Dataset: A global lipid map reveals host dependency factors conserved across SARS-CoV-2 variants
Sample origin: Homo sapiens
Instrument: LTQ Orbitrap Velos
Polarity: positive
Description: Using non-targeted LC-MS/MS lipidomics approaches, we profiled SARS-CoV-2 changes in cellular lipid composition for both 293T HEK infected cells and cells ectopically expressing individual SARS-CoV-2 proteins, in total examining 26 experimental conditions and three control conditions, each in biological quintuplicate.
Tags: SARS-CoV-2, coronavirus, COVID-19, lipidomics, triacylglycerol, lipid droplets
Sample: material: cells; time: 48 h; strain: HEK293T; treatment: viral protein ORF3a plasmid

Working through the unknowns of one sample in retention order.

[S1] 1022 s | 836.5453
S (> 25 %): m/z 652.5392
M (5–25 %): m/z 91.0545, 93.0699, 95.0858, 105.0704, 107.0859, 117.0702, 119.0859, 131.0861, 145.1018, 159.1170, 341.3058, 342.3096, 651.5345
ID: Ion formula C46H79NO10P+; adduct and structure open.

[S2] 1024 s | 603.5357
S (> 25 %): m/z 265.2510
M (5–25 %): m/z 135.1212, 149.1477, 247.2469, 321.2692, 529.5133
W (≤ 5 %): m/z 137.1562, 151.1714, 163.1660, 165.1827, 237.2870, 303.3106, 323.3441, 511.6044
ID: Tentative composition C39H71O4+.

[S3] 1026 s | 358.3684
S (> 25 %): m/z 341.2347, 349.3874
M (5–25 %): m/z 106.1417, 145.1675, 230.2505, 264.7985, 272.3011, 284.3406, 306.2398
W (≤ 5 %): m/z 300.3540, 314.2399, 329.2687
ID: Tentative composition C22H48NO2+. A better scan would help confirm this.

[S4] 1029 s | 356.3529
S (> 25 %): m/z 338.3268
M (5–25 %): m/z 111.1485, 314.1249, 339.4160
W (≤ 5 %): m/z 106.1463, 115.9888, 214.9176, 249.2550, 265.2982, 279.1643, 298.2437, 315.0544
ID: Tentative composition C22H46NO2+. Some main peaks are unassigned, so the spectrum may be mixed.

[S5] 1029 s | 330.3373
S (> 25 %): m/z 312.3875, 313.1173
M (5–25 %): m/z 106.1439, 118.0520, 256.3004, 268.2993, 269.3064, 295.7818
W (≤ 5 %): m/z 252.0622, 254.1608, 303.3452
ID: Ion formula C20H44NO2+; adduct and structure open. Some main peaks are unassigned, so the spectrum may be mixed.

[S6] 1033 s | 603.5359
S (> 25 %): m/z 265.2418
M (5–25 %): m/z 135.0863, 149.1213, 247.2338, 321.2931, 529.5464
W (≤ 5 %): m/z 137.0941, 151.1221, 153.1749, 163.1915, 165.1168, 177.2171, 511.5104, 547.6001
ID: Ion formula C39H71O4+; adduct and structure open. A better scan would help confirm this. Some main peaks are unassigned, so the spectrum may be mixed.

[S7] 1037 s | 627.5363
S (> 25 %): m/z 95.0857 [C7H11+], 119.0857 [C9H11+], 341.3057 [C21H41O3+], 627.5361 [C41H71O4+ precursor]
M (5–25 %): m/z 91.0544 [C7H7+], 93.0701 [C7H9+], 97.1014 [C7H13+], 105.0701 [C8H9+], 109.1014 [C8H13+], 121.1015 [C9H13+], 123.1171 [C9H15+], 133.1015 [C10H13+], 203.1799 [C15H23+], 395.3159 [C24H43O4+]
ID: Tentative composition C41H71O4+.

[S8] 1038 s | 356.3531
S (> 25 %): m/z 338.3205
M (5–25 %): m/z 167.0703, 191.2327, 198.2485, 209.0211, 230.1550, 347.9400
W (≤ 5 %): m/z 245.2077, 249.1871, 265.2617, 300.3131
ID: Ion formula C22H46NO2+; adduct and structure open.

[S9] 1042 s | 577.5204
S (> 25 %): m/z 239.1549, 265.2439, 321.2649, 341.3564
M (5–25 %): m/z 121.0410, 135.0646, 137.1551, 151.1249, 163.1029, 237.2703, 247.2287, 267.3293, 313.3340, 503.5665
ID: Ion formula C37H69O4+; adduct and structure open. A better scan would help confirm this. Some main peaks are unassigned, so the spectrum may be mixed.

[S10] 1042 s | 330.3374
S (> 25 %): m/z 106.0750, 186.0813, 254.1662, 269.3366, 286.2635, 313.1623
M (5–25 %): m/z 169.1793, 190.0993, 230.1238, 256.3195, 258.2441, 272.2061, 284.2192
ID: Tentative composition C20H44NO2+. Some main peaks are unassigned, so the spectrum may be mixed.

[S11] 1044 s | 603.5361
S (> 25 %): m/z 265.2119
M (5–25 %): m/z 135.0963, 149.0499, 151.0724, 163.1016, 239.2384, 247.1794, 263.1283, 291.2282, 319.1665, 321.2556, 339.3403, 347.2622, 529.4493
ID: Tentative composition C39H71O4+. A better scan would help confirm this. Some main peaks are unassigned, so the spectrum may be mixed.

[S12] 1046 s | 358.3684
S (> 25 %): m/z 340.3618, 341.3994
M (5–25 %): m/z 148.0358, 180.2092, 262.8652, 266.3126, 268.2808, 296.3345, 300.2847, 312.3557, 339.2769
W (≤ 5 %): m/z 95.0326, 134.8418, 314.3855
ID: Ion formula C22H48NO2+; adduct and structure open. A better scan would help confirm this.

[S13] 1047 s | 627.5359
S (> 25 %): m/z 95.0858 [C7H11+], 119.0859 [C9H11+], 341.3062 [C21H41O3+], 627.5369 [C41H71O4+ precursor]
M (5–25 %): m/z 91.0545 [C7H7+], 93.0702 [C7H9+], 97.1015 [C7H13+], 105.0702 [C8H9+], 109.1015 [C8H13+], 121.1016 [C9H13+], 123.1172 [C9H15+], 133.1017 [C10H13+], 203.1800 [C15H23+], 395.3167 [C24H43O4+]
ID: Tentative composition C41H71O4+.

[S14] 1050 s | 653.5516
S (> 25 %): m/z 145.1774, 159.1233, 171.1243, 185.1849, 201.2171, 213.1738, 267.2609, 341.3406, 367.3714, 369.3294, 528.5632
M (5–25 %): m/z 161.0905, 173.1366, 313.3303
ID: Ion formula C43H73O4+; adduct and structure open. A better scan would help confirm this. Some main peaks are unassigned, so the spectrum may be mixed.

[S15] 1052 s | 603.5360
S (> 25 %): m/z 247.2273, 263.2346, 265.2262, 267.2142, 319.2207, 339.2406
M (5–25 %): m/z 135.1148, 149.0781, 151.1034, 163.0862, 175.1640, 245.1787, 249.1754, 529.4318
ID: Tentative composition C39H71O4+. Some main peaks are unassigned, so the spectrum may be mixed.

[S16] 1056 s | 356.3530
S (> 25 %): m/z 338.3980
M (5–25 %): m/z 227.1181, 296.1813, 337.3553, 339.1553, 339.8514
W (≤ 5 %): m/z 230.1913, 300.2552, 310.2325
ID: Ion formula C22H46NO2+; adduct and structure open. Some main peaks are unassigned, so the spectrum may be mixed.

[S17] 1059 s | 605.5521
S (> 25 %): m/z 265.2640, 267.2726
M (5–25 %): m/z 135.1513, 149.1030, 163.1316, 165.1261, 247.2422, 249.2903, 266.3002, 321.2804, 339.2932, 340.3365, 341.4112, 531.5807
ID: Tentative composition C39H73O4+. Some main peaks are unassigned, so the spectrum may be mixed.

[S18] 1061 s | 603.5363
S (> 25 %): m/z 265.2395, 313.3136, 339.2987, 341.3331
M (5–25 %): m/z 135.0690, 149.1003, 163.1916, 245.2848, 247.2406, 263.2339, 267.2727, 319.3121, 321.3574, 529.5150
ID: Tentative composition C39H71O4+. A better scan would help confirm this. Some main peaks are unassigned, so the spectrum may be mixed.

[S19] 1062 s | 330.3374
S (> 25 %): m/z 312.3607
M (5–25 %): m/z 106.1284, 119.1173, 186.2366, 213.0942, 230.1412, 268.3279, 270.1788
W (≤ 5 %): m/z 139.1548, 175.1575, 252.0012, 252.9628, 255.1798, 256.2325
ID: Ion formula C20H44NO2+; adduct and structure open. Some main peaks are unassigned, so the spectrum may be mixed.

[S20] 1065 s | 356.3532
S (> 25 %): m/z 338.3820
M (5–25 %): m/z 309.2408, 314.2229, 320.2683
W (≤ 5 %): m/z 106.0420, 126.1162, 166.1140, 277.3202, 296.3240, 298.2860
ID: Ion formula C22H46NO2+; adduct and structure open. Some main peaks are unassigned, so the spectrum may be mixed.

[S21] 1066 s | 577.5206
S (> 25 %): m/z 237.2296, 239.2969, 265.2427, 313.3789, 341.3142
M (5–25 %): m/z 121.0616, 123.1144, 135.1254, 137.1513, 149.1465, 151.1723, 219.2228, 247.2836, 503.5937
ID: Ion formula C37H69O4+; adduct and structure open. A better scan would help confirm this. Some main peaks are unassigned, so the spectrum may be mixed.

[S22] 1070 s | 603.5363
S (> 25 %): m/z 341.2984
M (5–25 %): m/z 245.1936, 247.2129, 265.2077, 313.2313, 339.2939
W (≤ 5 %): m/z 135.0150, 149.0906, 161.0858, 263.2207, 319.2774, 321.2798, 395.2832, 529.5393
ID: Tentative composition C39H71O4+. Some main peaks are unassigned, so the spectrum may be mixed.

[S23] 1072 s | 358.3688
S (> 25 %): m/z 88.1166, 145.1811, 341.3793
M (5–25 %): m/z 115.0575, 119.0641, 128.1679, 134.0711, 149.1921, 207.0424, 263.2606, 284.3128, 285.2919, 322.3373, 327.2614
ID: Tentative composition C22H48NO2+.

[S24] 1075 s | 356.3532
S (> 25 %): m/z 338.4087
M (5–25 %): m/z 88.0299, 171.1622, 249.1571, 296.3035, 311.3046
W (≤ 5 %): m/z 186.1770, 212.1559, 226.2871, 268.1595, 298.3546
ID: Ion formula C22H46NO2+; adduct and structure open. Some main peaks are unassigned, so the spectrum may be mixed.

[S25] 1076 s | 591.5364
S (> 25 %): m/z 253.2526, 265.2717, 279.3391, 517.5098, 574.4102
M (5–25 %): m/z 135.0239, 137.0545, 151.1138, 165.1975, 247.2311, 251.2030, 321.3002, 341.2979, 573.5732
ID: Tentative composition C38H71O4+. Some main peaks are unassigned, so the spectrum may be mixed.

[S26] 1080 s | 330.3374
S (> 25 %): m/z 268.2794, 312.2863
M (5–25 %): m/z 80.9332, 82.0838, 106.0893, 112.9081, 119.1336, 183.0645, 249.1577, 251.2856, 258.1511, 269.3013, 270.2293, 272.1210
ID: Tentative composition C20H44NO2+. Some main peaks are unassigned, so the spectrum may be mixed.

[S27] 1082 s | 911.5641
S (> 25 %): m/z 283.0165, 629.6050 [C46H77+], 651.5814 [C39H81NaO3P+]
M (5–25 %): m/z 669.5765
W (≤ 5 %): m/z 265.0165, 623.3190, 627.4365, 652.1848
ID: Likely formula C47H85O13P ([M+Na]+, ion C47H85NaO13P+). A better scan would help confirm this.

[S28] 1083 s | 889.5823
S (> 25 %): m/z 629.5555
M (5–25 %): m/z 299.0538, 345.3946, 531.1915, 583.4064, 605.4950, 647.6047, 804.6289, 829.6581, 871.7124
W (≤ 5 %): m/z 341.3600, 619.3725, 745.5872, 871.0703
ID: Tentative composition C47H86O13P+.

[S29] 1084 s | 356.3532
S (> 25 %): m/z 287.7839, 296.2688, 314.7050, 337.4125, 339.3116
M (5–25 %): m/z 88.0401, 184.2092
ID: Likely formula C22H45NO2 ([M+H]+, ion C22H46NO2+).
